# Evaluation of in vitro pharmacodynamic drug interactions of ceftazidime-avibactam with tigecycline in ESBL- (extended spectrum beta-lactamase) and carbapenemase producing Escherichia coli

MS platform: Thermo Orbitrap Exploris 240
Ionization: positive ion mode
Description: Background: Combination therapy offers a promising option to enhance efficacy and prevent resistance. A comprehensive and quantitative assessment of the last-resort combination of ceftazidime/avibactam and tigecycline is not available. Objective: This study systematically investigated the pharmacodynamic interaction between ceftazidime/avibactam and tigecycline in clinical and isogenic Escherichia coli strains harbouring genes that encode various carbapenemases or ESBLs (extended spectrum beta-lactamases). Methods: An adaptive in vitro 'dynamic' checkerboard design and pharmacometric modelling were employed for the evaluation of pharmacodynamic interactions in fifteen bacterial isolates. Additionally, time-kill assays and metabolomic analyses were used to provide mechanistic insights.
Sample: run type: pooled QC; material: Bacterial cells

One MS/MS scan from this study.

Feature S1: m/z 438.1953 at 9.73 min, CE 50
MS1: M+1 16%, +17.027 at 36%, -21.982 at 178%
minor [10 to 30%]:
394.1680 323.1328 [C12H20N4NaO5+ (C5H9NO2 lost)] 270.1038 [C6H16N5O7+ (C11H13Na lost)] 264.7942 157.9252 121.9830 70.0651 [C4H8N+]
major [30 to 70%]:
367.1599
dominant [over 70%]:
438.1971 [C17H29N5NaO7+ (precursor)]
Interpretation: Likely formula C17H29N5O7 ([M+Na]+, ion C17H29N5NaO7+). This ion alone may not settle the call. Confidence 0.87.
